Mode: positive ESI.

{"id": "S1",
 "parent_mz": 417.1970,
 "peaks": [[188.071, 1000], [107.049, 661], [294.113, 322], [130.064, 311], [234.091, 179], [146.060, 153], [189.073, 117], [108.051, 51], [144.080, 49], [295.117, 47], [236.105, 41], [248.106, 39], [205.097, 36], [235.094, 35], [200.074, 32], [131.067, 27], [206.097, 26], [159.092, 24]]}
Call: Best ion formula, uncertain: C21H29N4O3S+. Another ion of the same compound would help confirm this. RT = 2.2 min.
Assigned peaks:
m/z 107.049 C7H7O+
m/z 130.064 C9H8N+
m/z 144.080 C10H10N+
m/z 146.060 C9H8NO+
m/z 188.071 C11H10NO2+

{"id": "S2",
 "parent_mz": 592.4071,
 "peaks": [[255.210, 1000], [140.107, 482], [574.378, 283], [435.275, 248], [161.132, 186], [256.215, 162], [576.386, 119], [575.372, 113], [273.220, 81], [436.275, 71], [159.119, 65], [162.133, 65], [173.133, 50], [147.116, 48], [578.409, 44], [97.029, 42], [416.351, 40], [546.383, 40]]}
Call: Best ion formula, uncertain: C30H58NO10+. The call may need more than this one scan. RT = 2.2 min.
Assigned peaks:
m/z 97.029 C5H5O2+
m/z 147.116 C11H15+
m/z 161.132 C12H17+
m/z 173.133 C13H17+
m/z 255.210 C19H27+
m/z 273.220 C19H29O+
m/z 416.351 C27H46NO2+ loss of C3H12O8
m/z 575.372 C30H55O10+ loss of NH3

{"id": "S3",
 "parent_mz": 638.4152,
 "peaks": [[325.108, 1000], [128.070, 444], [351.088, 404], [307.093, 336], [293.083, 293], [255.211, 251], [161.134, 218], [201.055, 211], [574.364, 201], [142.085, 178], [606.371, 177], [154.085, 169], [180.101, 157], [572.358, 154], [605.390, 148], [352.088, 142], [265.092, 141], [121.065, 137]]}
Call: Best ion formula, uncertain: C35H58NO9+. The selected precursor is its M+2 isotope peak. RT = 3.0 min

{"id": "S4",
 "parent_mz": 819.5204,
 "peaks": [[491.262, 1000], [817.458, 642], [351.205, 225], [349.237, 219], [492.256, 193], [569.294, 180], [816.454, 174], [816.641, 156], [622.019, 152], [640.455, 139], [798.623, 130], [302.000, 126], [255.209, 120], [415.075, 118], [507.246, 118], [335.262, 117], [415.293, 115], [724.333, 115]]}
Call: Best ion formula, uncertain: C48H76KO8+. Another ion of the same compound would help confirm this. RT = 6.1 min.
Assigned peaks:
m/z 255.209 C19H27+
m/z 335.262 C21H35O3+
m/z 349.237 C21H33O4+
m/z 415.293 C25H44KO2+
m/z 491.262 C27H39O8+
m/z 507.246 C29H40KO5+

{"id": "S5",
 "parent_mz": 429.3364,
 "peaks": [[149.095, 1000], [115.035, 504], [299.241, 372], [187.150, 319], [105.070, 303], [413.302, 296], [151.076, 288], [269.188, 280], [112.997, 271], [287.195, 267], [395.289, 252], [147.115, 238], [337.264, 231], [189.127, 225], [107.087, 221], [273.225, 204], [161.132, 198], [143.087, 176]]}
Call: Best ion formula, uncertain: C28H45O3+. RT = 6.7 min.
Assigned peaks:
m/z 105.070 C8H9+
m/z 107.087 C8H11+
m/z 143.087 C11H11+
m/z 147.115 C11H15+
m/z 149.095 C10H13O+
m/z 151.076 C9H11O2+
m/z 161.132 C12H17+
m/z 187.150 C14H19+
m/z 189.127 C13H17O+
m/z 269.188 C19H25O+ loss of C9H20O2
m/z 413.302 C27H41O3+ loss of CH4

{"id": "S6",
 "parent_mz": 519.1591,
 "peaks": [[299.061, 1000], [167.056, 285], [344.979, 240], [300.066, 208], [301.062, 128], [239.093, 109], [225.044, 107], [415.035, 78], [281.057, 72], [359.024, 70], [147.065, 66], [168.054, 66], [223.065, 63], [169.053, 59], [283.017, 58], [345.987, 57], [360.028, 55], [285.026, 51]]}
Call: Reads as siloxane background ion. RT = 10.1 min

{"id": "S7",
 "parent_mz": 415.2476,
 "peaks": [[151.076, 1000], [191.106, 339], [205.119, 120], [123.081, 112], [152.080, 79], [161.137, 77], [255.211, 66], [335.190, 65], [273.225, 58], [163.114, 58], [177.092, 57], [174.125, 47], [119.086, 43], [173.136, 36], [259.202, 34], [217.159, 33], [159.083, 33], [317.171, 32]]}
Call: Best ion formula, uncertain: C25H35O5+. RT = 10.5 min.
Assigned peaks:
m/z 119.086 C9H11+
m/z 123.081 C8H11O+
m/z 151.076 C9H11O2+
m/z 177.092 C11H13O2+
m/z 191.106 C12H15O2+
m/z 255.211 C19H27+ loss of C6H8O5

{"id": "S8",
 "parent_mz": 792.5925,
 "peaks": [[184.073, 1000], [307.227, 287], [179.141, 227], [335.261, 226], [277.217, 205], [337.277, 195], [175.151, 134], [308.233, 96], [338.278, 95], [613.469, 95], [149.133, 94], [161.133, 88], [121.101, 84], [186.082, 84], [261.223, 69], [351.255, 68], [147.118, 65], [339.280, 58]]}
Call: Best ion formula, uncertain: C46H83NO7P+. RT = 12.0 min.
Assigned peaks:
m/z 121.101 C9H13+
m/z 147.118 C11H15+
m/z 149.133 C11H17+
m/z 161.133 C12H17+
m/z 179.141 C12H19O+
m/z 184.073 C5H15NO4P+
m/z 261.223 C18H29O+
m/z 277.217 C18H29O2+
m/z 307.227 C19H31O3+
m/z 351.255 C21H35O4+

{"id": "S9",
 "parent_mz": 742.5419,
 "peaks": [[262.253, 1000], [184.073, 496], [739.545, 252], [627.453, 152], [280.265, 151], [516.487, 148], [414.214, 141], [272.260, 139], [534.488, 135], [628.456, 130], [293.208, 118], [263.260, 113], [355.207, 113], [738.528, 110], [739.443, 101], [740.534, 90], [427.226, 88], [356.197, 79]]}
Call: Best ion formula, uncertain: C41H77NO8P+. RT = 12.4 min.
Assigned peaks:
m/z 262.253 C18H32N+
m/z 272.260 C16H34NO2+
m/z 280.265 C18H34NO+
m/z 293.208 C18H29O3+
m/z 427.226 C22H36O6P+
m/z 534.488 C34H64NO3+
m/z 627.453 C39H64O4P+ loss of C2H13NO4

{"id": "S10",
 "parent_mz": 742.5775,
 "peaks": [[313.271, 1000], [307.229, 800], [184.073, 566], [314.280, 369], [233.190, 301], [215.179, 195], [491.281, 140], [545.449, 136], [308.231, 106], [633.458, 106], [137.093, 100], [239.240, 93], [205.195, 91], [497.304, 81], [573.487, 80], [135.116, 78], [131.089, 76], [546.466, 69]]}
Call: Best ion formula, uncertain: C42H81NO7P+. RT = 13.3 min.
Assigned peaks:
m/z 135.116 C10H15+
m/z 184.073 C5H15NO4P+
m/z 205.195 C15H25+
m/z 215.179 C16H23+
m/z 233.190 C16H25O+
m/z 307.229 C19H31O3+
m/z 313.271 C19H37O3+
m/z 546.466 C31H65NO4P+ loss of C11H16O3
m/z 573.487 C37H65O4+ loss of C5H16NO3P

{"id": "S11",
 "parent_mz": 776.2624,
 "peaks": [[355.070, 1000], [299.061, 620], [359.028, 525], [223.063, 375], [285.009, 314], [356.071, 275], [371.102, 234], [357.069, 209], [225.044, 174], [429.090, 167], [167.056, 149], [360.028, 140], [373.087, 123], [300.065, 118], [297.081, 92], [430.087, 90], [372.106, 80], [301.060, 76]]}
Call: Reads as siloxane background ion. RT = 13.5 min

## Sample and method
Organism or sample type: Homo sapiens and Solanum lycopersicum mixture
MS platform: maXis
Extract: 70/30 methanol/water, SPE Oasis HLB
Serum percent: 0
Material: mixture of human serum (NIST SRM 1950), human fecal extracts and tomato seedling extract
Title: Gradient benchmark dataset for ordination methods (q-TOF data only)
